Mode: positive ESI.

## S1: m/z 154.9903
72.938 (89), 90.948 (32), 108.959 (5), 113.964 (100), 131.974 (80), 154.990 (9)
Reads as inorganic or metal-containing ion. (p = 0.80). Retention 9.3 min.

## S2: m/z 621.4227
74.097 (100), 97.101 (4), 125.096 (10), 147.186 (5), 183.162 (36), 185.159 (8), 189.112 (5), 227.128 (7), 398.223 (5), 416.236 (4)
Low-mass fragments fit 125.096 C8H13O+, 74.097 C4H12N+. No confident formula. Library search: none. Retention 9.3 min.

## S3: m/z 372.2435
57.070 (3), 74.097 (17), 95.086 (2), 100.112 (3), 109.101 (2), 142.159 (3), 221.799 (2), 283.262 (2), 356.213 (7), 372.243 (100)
Best ion formula, uncertain: C25H30N3+. (p = 0.61). Retention 9.5 min.
Peak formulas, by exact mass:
m/z 57.070 C4H9+
m/z 74.097 C4H12N+
m/z 95.086 C7H11+
m/z 100.112 C6H14N+
m/z 109.101 C8H13+
m/z 142.159 C9H20N+
m/z 356.213 C24H26N3+
m/z 372.243 precursor

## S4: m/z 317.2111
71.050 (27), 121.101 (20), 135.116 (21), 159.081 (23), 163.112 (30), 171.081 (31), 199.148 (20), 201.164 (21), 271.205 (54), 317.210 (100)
Composition C20H29O3+; not identified further. (p = 1.00). Retention 9.5 min.
Peak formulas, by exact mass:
m/z 71.050 C4H7O+
m/z 121.101 C9H13+
m/z 135.116 C10H15+
m/z 159.081 C11H11O+
m/z 163.112 C11H15O+
m/z 171.081 C12H11O+
m/z 199.148 C15H19+
m/z 201.164 C15H21+
m/z 317.210 precursor
Ranked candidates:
C=CC1(C)CC2CCC3C(C)(C(=O)O)CCCC3(C)C2=CC1=O as [M+H]+: 20%
CC(C)c1ccc2c(c1)C(O)CC1C(C)(C(=O)O)CCCC21C as [M+H]+: 5%
CC(C)C1(O)C=C2C(=O)CC3C(C)(C(=O)O)CCCC3(C)C2CC1 as [M+H-H2O]+: 4%
CC(C)C1=CCC2C(=CCC3C(C)(C(=O)O)CCCC23C)C1=O as [M+H]+: 4%
C=C1C(=O)C23CCC4C(C)(C(=O)O)CCCC4(C)C2CCC1C3 as [M+H]+: 4%
none of these: 63%

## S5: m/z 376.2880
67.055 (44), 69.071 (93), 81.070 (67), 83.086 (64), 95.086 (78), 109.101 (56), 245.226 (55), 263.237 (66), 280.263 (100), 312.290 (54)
Tentative formulas, best first: C20H42NO3S+ 0.69. The first would be C20H41NO3S as [M+H]+. Assuming C20H42NO3S+: assigned ions: 312.290 C19H38NO2+, 280.263 C18H34NO+, 263.237 C18H31O+, 245.226 C18H29+, 109.101 C8H13+, 95.086 C7H11+, 83.086 C6H11+, 81.070 C6H9+, 69.071 C5H9+, 67.055 C5H7+. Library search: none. Retention 9.5 min.

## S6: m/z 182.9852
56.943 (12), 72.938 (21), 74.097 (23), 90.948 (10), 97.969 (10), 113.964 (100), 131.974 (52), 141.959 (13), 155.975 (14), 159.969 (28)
Reads as inorganic or metal-containing ion. (p = 0.80). Retention 9.3 min.

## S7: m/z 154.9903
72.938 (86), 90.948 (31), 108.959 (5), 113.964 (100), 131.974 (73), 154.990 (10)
Reads as inorganic or metal-containing ion. (p = 0.80). Retention 9.5 min.

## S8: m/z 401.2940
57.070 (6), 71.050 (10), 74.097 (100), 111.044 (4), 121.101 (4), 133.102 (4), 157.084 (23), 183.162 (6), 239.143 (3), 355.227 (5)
Low-mass fragments fit 74.097 C4H12N+, 71.050 C4H7O+, 57.070 C4H9+. No confident formula. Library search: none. Retention 9.2 min.

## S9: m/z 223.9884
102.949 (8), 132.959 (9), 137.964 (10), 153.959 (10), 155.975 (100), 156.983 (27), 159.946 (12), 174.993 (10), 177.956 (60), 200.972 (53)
Reads as inorganic or metal-containing ion. (p = 0.80). Retention 9.3 min.

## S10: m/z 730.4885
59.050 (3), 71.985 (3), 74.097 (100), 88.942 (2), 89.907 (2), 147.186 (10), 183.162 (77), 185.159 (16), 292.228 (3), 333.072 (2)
Low-mass fragments fit 74.097 C4H12N+. Tentative formulas, best first: C42H68NO9+ 0.47. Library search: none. Retention 9.4 min.

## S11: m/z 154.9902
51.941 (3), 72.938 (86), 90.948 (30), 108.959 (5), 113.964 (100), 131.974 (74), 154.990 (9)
Reads as inorganic or metal-containing ion. (p = 0.80). Retention 9.4 min.

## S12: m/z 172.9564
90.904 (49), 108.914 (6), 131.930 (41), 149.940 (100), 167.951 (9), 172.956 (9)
Reads as inorganic or metal-containing ion. (p = 0.80). Retention 9.5 min.

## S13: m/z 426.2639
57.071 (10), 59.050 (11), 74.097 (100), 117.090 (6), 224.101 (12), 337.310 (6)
Best ion formula, uncertain: C26H36NO4+. (p = 0.83). Retention 9.5 min.
Peak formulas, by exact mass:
m/z 57.071 C4H9+
m/z 59.050 C3H7O+
m/z 74.097 C4H12N+

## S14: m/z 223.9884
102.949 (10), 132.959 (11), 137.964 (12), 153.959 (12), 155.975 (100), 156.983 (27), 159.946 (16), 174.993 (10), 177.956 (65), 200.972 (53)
Reads as inorganic or metal-containing ion. (p = 0.80). Retention 9.6 min.

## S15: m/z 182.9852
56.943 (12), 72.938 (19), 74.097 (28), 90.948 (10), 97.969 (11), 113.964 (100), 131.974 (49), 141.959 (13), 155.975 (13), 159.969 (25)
Reads as inorganic or metal-containing ion. (p = 0.80). Retention 9.7 min.

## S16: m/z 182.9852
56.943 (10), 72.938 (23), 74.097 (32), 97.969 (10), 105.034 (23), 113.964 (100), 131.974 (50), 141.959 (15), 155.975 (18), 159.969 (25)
Reads as inorganic or metal-containing ion. (p = 0.80). Retention 9.2 min.

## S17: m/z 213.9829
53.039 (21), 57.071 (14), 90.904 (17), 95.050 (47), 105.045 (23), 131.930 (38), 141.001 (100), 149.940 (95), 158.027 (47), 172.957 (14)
Reads as inorganic or metal-containing ion. This scan alone may not settle the call. (p = 0.78). Retention 9.5 min.

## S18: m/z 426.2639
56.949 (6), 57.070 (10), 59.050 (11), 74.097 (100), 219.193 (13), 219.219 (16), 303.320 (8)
Best ion formula, uncertain: C26H36NO4+. (p = 0.83). Retention 9.2 min.
Peak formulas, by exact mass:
m/z 57.070 C4H9+
m/z 59.050 C3H7O+
m/z 74.097 C4H12N+

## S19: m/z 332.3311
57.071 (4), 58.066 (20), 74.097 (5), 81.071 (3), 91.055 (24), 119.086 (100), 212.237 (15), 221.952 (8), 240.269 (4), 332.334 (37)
Best ion formula, uncertain: C23H42N+. (p = 0.79). Retention 9.3 min.
Peak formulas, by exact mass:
m/z 58.066 C3H8N+
m/z 74.097 C4H12N+
m/z 91.055 C7H7+
m/z 119.086 C9H11+
m/z 212.237 C14H30N+
m/z 332.334 precursor
Ranked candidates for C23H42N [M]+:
dodecyl-[(4-ethylphenyl)methyl]-dimethylazanium, CCCCCCCCCCCC[N+](C)(C)Cc1ccc(CC)cc1: 27%
Benzyl-dimethyl-tetradecylammonium, CCCCCCCCCCCCCC[N+](C)(C)Cc1ccccc1: 8%
dodecyl-dimethyl-(1-phenylpropan-2-yl)azanium, CCCCCCCCCCCC[N+](C)(C)C(C)Cc1ccccc1: 6%
none of these: 59%

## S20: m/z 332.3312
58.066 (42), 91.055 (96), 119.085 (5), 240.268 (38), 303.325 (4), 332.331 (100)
[M]+ of C23H42N; probably Benzyl-dimethyl-tetradecylammonium, CCCCCCCCCCCCCC[N+](C)(C)Cc1ccccc1 or a near isomer. Likely class: Benzene and substituted derivatives. (p = 0.80). Retention 9.6 min.
Peak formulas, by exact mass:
m/z 58.066 C3H8N+
m/z 91.055 C7H7+
m/z 119.085 C9H11+
m/z 240.268 C16H34N+
m/z 332.331 precursor
Ranked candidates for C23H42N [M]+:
Benzyl-dimethyl-tetradecylammonium, CCCCCCCCCCCCCC[N+](C)(C)Cc1ccccc1: 80%
none of these: 20%

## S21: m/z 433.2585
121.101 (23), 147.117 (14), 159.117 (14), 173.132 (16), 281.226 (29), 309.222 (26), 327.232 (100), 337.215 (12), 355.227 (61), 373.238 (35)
Likely formula C25H36O6 ([M+H]+, ion C25H37O6+). (p = 0.77). Retention 9.7 min.
Peak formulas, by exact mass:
m/z 121.101 C9H13+
m/z 147.117 C11H15+
m/z 159.117 C12H15+
m/z 173.132 C13H17+
m/z 281.226 C21H29+
m/z 309.222 C22H29O+
m/z 355.227 C23H31O3+
m/z 373.238 C23H33O4+

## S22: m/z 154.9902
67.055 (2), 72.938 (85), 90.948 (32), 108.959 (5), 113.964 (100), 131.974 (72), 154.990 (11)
Reads as inorganic or metal-containing ion. (p = 0.80). Retention 9.7 min.

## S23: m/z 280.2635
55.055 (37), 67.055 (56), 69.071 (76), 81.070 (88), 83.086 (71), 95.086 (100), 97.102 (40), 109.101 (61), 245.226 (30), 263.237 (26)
Tentatively the lipid FA 18:2 amide (C18H33NO, [M+H]+). (p = 0.66). Retention 9.5 min.
Peak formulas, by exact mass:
m/z 55.055 C4H7+
m/z 67.055 C5H7+
m/z 69.071 C5H9+
m/z 81.070 C6H9+
m/z 83.086 C6H11+
m/z 95.086 C7H11+
m/z 97.102 C7H13+
m/z 109.101 C8H13+
m/z 245.226 C18H29+
m/z 263.237 C18H31O+

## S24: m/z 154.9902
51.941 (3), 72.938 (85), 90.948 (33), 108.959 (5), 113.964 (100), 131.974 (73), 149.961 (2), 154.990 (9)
Reads as inorganic or metal-containing ion. (p = 0.80). Retention 9.2 min.

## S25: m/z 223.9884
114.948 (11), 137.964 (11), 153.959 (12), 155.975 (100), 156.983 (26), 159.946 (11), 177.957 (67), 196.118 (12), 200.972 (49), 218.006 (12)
Reads as inorganic or metal-containing ion. (p = 0.80). Retention 9.2 min.

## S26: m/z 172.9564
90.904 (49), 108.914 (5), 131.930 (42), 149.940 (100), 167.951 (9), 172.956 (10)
Reads as inorganic or metal-containing ion. (p = 0.80). Retention 9.6 min.

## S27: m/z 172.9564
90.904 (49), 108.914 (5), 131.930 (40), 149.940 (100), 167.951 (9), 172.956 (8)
Reads as inorganic or metal-containing ion. (p = 0.80). Retention 9.2 min.

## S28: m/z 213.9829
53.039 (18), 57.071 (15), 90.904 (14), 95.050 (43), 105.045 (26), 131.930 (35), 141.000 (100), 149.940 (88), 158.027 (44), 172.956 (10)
Reads as inorganic or metal-containing ion. This scan alone may not settle the call. (p = 0.78). Retention 9.6 min.

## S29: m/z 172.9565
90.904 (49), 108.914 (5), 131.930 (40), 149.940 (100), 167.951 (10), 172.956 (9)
Reads as inorganic or metal-containing ion. (p = 0.80). Retention 9.4 min.

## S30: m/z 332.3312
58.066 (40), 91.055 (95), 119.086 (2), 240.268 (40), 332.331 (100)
[M]+ of C23H42N; probably Benzyl-dimethyl-tetradecylammonium, CCCCCCCCCCCCCC[N+](C)(C)Cc1ccccc1 or a near isomer. Likely class: Benzene and substituted derivatives. (p = 0.81). Retention 9.5 min.
Peak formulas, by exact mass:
m/z 58.066 C3H8N+
m/z 91.055 C7H7+
m/z 240.268 C16H34N+
m/z 332.331 precursor
Ranked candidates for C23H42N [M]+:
Benzyl-dimethyl-tetradecylammonium, CCCCCCCCCCCCCC[N+](C)(C)Cc1ccccc1: 81%
none of these: 19%

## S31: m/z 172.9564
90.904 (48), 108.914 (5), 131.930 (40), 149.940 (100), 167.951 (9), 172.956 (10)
Reads as inorganic or metal-containing ion. (p = 0.80). Retention 9.3 min.

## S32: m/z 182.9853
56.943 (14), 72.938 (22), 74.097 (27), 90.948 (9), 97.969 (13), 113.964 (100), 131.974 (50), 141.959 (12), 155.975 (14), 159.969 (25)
Reads as inorganic or metal-containing ion. (p = 0.80). Retention 9.6 min.

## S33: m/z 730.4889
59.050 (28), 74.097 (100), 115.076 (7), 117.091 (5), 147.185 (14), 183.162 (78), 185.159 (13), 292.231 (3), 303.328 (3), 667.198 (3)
Tentative formulas, best first: C42H68NO9+ 0.52. The first would be C42H67NO9 as [M+H]+. Assuming C42H68NO9+: main product ions: 117.091 C6H13O2+, 115.076 C6H11O2+, 74.097 C4H12N+, 59.050 C3H7O+. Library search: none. Retention 9.5 min.

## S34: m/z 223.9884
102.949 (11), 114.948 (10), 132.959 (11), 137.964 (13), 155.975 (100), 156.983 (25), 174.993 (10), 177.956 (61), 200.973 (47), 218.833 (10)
Reads as inorganic or metal-containing ion. (p = 0.80). Retention 9.7 min.

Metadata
Source given for the study: environmental samples
Instrument: Q Exactive
Method: LC-MS/MS positive mode, Q Exactive
Setting: shipboard incubation experiment
Material: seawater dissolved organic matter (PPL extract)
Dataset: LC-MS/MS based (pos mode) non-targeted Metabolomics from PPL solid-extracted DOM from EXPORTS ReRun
Keywords: dom, EXPORTS, Marine Metabolomics
Repository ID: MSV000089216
